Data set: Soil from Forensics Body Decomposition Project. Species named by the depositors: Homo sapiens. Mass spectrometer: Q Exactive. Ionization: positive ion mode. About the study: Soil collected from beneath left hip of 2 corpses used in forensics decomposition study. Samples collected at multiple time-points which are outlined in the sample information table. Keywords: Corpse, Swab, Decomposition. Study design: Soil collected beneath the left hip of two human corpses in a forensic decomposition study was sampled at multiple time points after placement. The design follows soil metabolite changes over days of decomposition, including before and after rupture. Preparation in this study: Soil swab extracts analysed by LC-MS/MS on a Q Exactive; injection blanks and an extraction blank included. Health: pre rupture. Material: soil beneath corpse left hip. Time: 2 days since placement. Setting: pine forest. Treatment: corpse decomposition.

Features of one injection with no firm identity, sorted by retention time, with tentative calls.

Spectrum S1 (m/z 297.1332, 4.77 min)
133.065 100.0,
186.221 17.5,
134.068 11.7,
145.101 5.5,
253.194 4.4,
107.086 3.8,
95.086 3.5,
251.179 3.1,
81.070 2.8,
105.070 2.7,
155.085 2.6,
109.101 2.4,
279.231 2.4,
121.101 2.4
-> Ion C15H21O6+, likely [M+H]+ of C15H20O6; structure open. Confidence 0.73.
Peak formulas, by exact mass: 133.065: C9H9O+; 145.101: C11H13+

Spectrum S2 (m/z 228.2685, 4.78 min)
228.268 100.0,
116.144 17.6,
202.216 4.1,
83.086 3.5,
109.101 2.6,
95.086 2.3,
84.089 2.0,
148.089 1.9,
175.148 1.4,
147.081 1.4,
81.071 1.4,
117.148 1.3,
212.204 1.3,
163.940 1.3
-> Composition C15H34N+; not identified further. Class: Organonitrogen compounds. This scan alone may not settle the call. Confidence 0.95.
Peak formulas, by exact mass: 83.086: C6H11+; 116.144: C7H18N+; 228.268: precursor

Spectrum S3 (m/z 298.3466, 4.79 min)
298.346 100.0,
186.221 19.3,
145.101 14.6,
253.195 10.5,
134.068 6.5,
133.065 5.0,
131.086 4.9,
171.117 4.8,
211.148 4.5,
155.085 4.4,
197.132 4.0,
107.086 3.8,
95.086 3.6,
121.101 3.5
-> Ion formula probably C20H44N+.

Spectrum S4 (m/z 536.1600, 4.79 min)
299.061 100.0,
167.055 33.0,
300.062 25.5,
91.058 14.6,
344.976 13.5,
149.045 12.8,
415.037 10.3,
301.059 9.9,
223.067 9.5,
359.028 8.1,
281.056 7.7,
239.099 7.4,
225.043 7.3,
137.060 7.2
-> Reads as siloxane background ion. Confidence 0.95.

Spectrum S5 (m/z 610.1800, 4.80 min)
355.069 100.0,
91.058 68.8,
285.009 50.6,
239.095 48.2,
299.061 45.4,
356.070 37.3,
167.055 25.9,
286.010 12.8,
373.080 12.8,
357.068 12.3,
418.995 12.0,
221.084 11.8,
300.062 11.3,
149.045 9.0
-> Reads as siloxane background ion. Confidence 0.95.

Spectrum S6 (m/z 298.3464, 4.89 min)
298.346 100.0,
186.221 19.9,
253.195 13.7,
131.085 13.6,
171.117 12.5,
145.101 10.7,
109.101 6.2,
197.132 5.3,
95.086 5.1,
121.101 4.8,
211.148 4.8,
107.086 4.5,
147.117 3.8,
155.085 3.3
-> Composition C20H44N+; not identified further.

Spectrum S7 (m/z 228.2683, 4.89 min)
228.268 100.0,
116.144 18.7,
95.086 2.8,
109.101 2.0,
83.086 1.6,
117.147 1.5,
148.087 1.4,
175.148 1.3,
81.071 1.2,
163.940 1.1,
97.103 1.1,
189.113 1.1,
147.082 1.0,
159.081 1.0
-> Composition C15H34N+; not identified further. Class: Organonitrogen compounds. This scan alone may not settle the call. Confidence 0.95.
Peak formulas, by exact mass: 83.086: C6H11+; 116.144: C7H18N+; 228.268: precursor

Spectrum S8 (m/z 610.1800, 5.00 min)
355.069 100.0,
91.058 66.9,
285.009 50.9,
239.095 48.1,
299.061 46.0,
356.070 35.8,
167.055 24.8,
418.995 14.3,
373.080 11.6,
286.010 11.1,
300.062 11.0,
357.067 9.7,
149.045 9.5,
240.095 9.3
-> Reads as siloxane background ion. Confidence 0.95.

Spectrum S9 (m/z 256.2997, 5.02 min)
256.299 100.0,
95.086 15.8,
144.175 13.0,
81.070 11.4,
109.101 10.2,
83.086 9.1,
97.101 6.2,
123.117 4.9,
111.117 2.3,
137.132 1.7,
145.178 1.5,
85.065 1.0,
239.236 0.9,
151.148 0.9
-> Composition C17H38N+; not identified further. This scan alone may not settle the call.

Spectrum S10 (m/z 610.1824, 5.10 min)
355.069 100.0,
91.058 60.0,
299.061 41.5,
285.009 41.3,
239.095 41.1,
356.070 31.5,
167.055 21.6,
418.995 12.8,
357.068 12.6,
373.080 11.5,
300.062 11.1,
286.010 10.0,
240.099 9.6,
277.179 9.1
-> Reads as siloxane background ion. Confidence 0.95.

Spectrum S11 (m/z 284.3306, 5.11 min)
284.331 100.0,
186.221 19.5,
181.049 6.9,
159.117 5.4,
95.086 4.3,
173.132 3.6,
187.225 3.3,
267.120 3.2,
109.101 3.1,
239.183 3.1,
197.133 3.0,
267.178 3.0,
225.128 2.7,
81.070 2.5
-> Ion formula probably C19H42N+. This scan alone may not settle the call.

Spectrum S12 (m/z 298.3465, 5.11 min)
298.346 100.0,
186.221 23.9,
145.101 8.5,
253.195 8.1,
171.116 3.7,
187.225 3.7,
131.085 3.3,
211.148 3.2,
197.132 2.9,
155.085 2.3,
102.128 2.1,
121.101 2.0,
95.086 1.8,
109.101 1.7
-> Composition C20H44N+; not identified further.

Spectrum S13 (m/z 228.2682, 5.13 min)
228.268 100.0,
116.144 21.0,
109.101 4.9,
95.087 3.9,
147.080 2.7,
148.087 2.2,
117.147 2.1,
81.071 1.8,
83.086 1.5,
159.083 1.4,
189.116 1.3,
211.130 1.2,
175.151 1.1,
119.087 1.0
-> Composition C15H34N+; not identified further. Class: Organonitrogen compounds. This scan alone may not settle the call. Confidence 0.95.
Peak formulas, by exact mass: 83.086: C6H11+; 116.144: C7H18N+; 228.268: precursor

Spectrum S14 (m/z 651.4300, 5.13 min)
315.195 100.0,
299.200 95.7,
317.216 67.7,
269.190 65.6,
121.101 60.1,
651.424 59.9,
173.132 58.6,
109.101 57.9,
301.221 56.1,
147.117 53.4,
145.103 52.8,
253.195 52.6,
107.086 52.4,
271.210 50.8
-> By mass alone: 173.132 C13H17+, 147.117 C11H15+, 121.101 C9H13+, 109.101 C8H13+, 107.086 C8H11+.

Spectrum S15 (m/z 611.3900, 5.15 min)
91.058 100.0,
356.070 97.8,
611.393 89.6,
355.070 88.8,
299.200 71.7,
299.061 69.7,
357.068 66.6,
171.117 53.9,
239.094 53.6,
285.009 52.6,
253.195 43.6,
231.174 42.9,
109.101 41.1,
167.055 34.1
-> By mass alone: 171.117 C13H15+, 109.101 C8H13+.

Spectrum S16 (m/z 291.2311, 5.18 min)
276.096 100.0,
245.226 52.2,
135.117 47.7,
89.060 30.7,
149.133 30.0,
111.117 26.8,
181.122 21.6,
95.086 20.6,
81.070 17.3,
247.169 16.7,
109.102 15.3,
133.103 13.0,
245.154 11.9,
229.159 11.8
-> Ion C19H31O2+, likely [M+H]+ of C19H30O2; structure open. Confidence 0.92.
Peak formulas, by exact mass: 81.070: C6H9+; 95.086: C7H11+; 109.102: C8H13+; 111.117: C8H15+; 135.117: C10H15+; 149.133: C11H17+; 181.122: C11H17O2+; 229.159: C16H21O+ loss of C3H10O; 245.226: C18H29+ loss of CH2O2; 247.169: C16H23O2+ loss of C3H8
Structure candidates for C19H30O2 [M+H]+, most likely first: CC12CCCCC1CCC1C3CCCC3(C(=O)O)CCC12: 0.21; C=CCCCC1C(=C)CCC2C(C)(C(=O)O)CCCC12C: 0.09; CC1CC23CC1CCC2C1(C)CCCC(C)(C(=O)O)C1C3: 0.05; other: 0.65

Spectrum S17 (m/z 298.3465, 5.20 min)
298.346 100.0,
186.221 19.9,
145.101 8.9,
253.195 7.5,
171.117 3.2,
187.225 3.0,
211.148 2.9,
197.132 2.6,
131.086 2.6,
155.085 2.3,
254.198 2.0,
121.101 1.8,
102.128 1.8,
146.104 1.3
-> Composition C20H44N+; not identified further.

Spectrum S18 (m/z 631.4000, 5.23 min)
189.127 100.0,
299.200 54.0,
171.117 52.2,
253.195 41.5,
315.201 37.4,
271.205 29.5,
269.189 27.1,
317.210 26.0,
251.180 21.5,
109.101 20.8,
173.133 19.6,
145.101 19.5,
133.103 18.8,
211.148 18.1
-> By mass alone: 173.133 C13H17+, 171.117 C13H15+, 145.101 C11H13+, 109.101 C8H13+.

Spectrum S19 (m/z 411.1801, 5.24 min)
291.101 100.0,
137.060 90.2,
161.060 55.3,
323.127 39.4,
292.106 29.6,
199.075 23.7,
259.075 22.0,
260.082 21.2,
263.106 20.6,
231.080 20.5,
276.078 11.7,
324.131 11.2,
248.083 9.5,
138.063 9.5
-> Ion C24H27O6+, likely [M+H]+ of C24H26O6; structure open. Confidence 0.74.
Peak formulas, by exact mass: 137.060: C8H9O2+; 161.060: C10H9O2+; 199.075: C13H11O2+; 231.080: C17H11O+; 263.106: C18H15O2+; 276.078: C18H12O3+•; 291.101: C19H15O3+; 323.127: C20H19O4+ loss of C4H8O2

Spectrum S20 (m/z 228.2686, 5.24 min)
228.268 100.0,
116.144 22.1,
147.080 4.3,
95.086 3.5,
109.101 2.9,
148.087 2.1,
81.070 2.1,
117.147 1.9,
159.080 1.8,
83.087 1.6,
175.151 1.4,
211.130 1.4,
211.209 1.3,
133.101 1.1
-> Composition C15H34N+; not identified further. Class: Organonitrogen compounds. This scan alone may not settle the call. Confidence 0.95.
Peak formulas, by exact mass: 116.144: C7H18N+; 228.268: precursor

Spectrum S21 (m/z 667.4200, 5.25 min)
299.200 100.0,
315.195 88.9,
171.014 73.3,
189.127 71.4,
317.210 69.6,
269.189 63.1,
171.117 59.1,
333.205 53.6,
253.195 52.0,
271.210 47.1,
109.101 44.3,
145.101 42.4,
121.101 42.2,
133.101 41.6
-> Candidate ion formulas, none certain: C40H59O8+ 0.68. The first would be C40H58O8 as [M+H]+. Under C40H59O8+: assigned ions: 333.205 C20H29O4+, 317.210 C20H29O3+, 315.195 C20H27O3+, 299.200 C20H27O2+, 269.189 C19H25O+, 253.195 C19H25+, 189.127 C13H17O+, 171.117 C13H15+, 171.014 C3H7O8+, 145.101 C11H13+, 133.101 C10H13+, 121.101 C9H13+, 109.101 C8H13+.

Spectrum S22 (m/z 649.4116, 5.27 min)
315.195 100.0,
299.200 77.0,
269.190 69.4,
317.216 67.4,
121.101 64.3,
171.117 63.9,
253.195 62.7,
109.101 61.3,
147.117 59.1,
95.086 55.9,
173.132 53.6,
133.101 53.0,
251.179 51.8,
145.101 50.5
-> By mass alone: 173.132 C13H17+, 171.117 C13H15+, 147.117 C11H15+, 145.101 C11H13+, 133.101 C10H13+, 121.101 C9H13+, 109.101 C8H13+, 95.086 C7H11+.

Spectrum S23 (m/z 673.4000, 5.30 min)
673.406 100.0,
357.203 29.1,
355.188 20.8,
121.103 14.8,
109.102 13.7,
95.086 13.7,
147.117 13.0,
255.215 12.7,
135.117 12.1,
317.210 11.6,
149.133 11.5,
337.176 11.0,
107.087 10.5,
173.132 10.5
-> By mass alone: 173.132 C13H17+, 149.133 C11H17+, 147.117 C11H15+, 135.117 C10H15+, 109.102 C8H13+, 95.086 C7H11+.

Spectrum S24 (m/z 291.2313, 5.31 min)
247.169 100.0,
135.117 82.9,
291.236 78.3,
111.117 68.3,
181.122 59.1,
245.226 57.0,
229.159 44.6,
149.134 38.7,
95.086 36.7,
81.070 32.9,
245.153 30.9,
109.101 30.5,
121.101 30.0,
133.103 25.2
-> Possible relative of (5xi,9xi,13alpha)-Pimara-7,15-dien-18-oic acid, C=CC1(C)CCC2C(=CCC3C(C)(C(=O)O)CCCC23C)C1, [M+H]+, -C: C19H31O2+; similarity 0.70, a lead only. Candidate ion formulas, none certain: C19H31O2+ 0.89; C14H32ClN4+ 0.09. Under C19H31O2+: fragment formulas: 247.169 C16H23O2+, 245.226 C18H29+, 229.159 C16H21O+, 181.122 C11H17O2+, 135.117 C10H15+, 121.101 C9H13+, 111.117 C8H15+, 109.101 C8H13+, 95.086 C7H11+, 81.070 C6H9+. Neutral losses: CH2O2 to 245.226.

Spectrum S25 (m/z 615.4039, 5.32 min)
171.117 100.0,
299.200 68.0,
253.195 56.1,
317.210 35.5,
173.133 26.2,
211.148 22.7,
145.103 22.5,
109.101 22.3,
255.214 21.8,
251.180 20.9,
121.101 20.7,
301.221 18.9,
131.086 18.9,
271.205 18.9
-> Candidate ion formulas, none certain: C32H59N2O7S+ 0.19. By mass alone: 173.133 C13H17+, 171.117 C13H15+, 131.086 C10H11+, 121.101 C9H13+, 109.101 C8H13+.

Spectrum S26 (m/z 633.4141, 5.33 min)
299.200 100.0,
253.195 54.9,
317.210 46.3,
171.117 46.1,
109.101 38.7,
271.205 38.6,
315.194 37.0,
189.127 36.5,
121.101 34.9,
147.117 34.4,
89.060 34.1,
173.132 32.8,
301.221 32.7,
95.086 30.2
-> Ion formula probably C40H57O6+. Confidence 0.63.
Peak formulas, by exact mass: 95.086: C7H11+; 109.101: C8H13+; 121.101: C9H13+; 147.117: C11H15+; 171.117: C13H15+; 173.132: C13H17+; 189.127: C13H17O+; 253.195: C19H25+; 271.205: C19H27O+; 299.200: C20H27O2+; 315.194: C20H27O3+; 317.210: C20H29O3+

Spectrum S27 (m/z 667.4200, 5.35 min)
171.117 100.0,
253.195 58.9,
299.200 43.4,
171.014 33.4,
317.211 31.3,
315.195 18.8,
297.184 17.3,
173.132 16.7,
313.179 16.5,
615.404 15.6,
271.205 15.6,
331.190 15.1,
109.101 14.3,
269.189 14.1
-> Ion formula probably C40H59O8+. This ion alone may not settle the call. Confidence 0.58.
Peak formulas, by exact mass: 109.101: C8H13+; 171.014: C3H7O8+; 171.117: C13H15+; 173.132: C13H17+; 253.195: C19H25+; 269.189: C19H25O+; 271.205: C19H27O+; 297.184: C20H25O2+; 299.200: C20H27O2+; 313.179: C20H25O3+; 315.195: C20H27O3+; 317.211: C20H29O3+; 331.190: C20H27O4+

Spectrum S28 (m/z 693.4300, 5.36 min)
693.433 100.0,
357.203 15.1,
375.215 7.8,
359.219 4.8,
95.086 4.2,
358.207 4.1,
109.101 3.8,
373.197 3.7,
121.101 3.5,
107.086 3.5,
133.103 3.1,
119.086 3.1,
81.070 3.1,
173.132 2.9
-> By mass alone: 173.132 C13H17+, 121.101 C9H13+, 119.086 C9H11+, 109.101 C8H13+, 107.086 C8H11+, 95.086 C7H11+, 81.070 C6H9+.

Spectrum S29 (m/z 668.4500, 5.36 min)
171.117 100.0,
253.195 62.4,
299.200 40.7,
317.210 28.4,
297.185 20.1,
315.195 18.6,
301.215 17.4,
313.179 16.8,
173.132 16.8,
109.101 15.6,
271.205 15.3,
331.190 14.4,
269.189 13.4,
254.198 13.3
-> Candidate ion formulas, none certain: C40H62NO7+ 0.18. By mass alone: 173.132 C13H17+, 171.117 C13H15+, 109.101 C8H13+.
